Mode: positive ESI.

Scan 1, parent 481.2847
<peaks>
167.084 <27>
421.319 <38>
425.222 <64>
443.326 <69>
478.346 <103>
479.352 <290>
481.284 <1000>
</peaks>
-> Ion formula probably C32H37N2O2+. This scan alone may not settle the call. Observed at 8.1 min.

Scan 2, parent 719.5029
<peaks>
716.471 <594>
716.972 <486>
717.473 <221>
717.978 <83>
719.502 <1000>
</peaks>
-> Ion formula probably C36H72NaO12+. Observed at 8.2 min.

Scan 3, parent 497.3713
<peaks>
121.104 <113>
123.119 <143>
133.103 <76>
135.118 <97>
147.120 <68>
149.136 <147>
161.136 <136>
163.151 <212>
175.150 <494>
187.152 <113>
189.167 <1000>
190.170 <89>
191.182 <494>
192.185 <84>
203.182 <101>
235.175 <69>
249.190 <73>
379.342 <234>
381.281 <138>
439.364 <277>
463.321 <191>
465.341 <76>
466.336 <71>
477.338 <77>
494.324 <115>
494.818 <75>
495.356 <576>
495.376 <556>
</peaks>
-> Small ions: 123.119 C9H15+, 121.104 C9H13+. No formula scored well. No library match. Observed at 8.2 min.

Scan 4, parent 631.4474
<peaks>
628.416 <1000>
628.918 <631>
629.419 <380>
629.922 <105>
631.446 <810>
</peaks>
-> Ion formula probably C32H64NaO10+. Observed at 8.2 min.

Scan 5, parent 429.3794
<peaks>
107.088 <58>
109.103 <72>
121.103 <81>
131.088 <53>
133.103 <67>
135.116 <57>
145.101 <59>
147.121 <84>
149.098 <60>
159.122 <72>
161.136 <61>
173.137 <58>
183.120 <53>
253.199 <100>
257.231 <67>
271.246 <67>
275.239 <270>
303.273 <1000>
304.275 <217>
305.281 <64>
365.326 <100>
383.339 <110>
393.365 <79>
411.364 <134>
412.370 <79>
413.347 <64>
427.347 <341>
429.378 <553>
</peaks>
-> Ion formula probably C29H49O2+. (p = 0.55). Observed at 8.2 min.
Annotated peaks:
m/z 429.378 C29H49O2+ precursor
m/z 413.347 C28H45O2+ loss of CH4
m/z 411.364 C29H47O+ loss of H2O
m/z 365.326 C27H41+ loss of C2H8O2
m/z 303.273 C21H35O+ loss of C8H14O
m/z 275.239 C19H31O+ loss of C10H18O
m/z 271.246 C20H31+ loss of C9H18O2
m/z 257.231 C19H29+ loss of C10H20O2
m/z 183.120 C14H15+
m/z 149.098 C10H13O+
m/z 145.101 C11H13+
m/z 135.116 C10H15+
m/z 133.103 C10H13+
m/z 131.088 C10H11+
m/z 121.103 C9H13+
m/z 109.103 C8H13+
m/z 107.088 C8H11+

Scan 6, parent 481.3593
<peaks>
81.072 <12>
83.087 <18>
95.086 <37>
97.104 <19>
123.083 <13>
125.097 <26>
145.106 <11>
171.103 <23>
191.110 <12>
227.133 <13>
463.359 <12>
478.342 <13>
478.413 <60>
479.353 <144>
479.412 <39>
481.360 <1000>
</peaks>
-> Small ions: 123.083 C8H11O+, 83.087 C6H11+. No formula scored well. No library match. Observed at 8.5 min.

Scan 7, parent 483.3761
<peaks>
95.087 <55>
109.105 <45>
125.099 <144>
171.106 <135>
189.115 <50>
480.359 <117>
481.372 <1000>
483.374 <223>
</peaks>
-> Small ions: 125.099 C8H13O+, 95.087 C7H11+. No formula scored well. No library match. Observed at 8.5 min.

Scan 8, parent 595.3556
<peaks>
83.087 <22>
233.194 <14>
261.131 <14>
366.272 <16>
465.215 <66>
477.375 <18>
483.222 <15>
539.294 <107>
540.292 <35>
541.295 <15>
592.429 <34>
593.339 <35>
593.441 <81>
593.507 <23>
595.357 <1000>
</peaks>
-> Mass differences fit C4H8 to 539.294. Small ions: 83.087 C6H11+. No formula scored well. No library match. Observed at 8.7 min.

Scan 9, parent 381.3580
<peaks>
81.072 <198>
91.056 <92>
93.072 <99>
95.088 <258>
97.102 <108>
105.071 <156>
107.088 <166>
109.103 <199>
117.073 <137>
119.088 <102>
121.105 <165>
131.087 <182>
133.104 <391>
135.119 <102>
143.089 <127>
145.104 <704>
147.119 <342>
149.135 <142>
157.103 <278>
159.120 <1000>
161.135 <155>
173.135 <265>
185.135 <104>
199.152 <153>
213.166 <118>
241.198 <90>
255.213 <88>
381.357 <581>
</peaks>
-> Likely formula C28H48O2 ([M+H-2H2O]+, ion C28H45+). (p = 0.72). Observed at 8.9 min.
Annotated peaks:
m/z 381.357 C28H45+ precursor
m/z 255.213 C19H27+ loss of C9H18
m/z 241.198 C18H25+ loss of C10H20
m/z 213.166 C16H21+ loss of C12H24
m/z 199.152 C15H19+ loss of C13H26
m/z 185.135 C14H17+ loss of C14H28
m/z 173.135 C13H17+
m/z 161.135 C12H17+
m/z 159.120 C12H15+
m/z 157.103 C12H13+
m/z 149.135 C11H17+
m/z 147.119 C11H15+
m/z 145.104 C11H13+
m/z 135.119 C10H15+
m/z 133.104 C10H13+
m/z 131.087 C10H11+
m/z 119.088 C9H11+
m/z 109.103 C8H13+
m/z 105.071 C8H9+
m/z 97.102 C7H13+
m/z 95.088 C7H11+
m/z 93.072 C7H9+
m/z 91.056 C7H7+
m/z 81.072 C6H9+

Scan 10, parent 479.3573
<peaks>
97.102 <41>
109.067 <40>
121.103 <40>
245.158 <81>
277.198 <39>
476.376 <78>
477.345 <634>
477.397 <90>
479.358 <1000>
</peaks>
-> Small ions: 121.103 C9H13+, 97.102 C7H13+. Candidate ion formulas, none certain: C29H51O3S+ (76% of fragment height). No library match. Observed at 8.9 min.

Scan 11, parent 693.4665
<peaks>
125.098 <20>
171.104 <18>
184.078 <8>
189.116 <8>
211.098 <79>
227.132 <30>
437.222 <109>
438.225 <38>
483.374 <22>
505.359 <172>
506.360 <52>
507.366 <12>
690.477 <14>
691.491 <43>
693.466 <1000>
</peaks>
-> Ion formula probably C37H66NaO10+. Observed at 8.9 min.
Annotated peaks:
m/z 693.466 C37H66NaO10+ precursor
m/z 437.222 C21H34NaO8+
m/z 171.104 C9H15O3+
m/z 125.098 C8H13O+

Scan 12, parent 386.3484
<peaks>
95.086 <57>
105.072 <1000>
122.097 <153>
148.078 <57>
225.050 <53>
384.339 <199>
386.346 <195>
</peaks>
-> Candidate ion formulas, none certain: C23H48NOS+ (73% of fragment height). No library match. Observed at 8.9 min.

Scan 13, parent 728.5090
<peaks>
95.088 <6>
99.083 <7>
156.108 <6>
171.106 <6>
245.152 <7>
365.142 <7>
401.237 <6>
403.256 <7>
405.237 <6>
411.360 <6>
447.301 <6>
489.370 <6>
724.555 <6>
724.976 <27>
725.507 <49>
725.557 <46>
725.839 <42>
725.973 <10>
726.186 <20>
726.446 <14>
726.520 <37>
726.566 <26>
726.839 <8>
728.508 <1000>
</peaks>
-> Small ions: 99.083 C6H11O+, 95.088 C7H11+. No formula scored well. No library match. Observed at 9.1 min.

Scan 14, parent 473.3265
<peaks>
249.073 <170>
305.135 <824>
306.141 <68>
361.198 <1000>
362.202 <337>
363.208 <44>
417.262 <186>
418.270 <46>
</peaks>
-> Likely formula C29H45O3P ([M+H]+, ion C29H46O3P+). This scan alone may not settle the call. (p = 0.76). Observed at 9.2 min.
Candidates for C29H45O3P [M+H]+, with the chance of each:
CC(C)(C)c1ccc(OP(C)(=O)Oc2ccc(C(C)(C)C)cc2C(C)(C)C)c(C(C)(C)C)c1: 0.18
bis(2,4-ditert-butylphenyl) methyl phosphite, COP(Oc1ccc(C(C)(C)C)cc1C(C)(C)C)Oc1ccc(C(C)(C)C)cc1C(C)(C)C: 0.10
Cc1cc(C(C)(C)C)c(OP(O)Oc2ccc(C(C)(C)C)cc2C(C)(C)C)c(C(C)(C)C)c1: 0.08
not listed: 0.64
Annotated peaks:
m/z 417.262 C25H38O3P+ loss of C4H8
m/z 361.198 C21H30O3P+ loss of C8H16
m/z 305.135 C17H22O3P+ loss of C12H24

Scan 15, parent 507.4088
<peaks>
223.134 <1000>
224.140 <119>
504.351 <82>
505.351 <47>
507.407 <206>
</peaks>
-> Likely formula C29H56O5 ([M+Na]+, ion C29H56NaO5+). (p = 0.84). Observed at 9.2 min.

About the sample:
Source: Homo sapiens
Instrument: maXis
Treatment: before probiotic supplement
Material: rectal swab
Method: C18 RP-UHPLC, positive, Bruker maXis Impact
Clinical group: pregnant
Dataset: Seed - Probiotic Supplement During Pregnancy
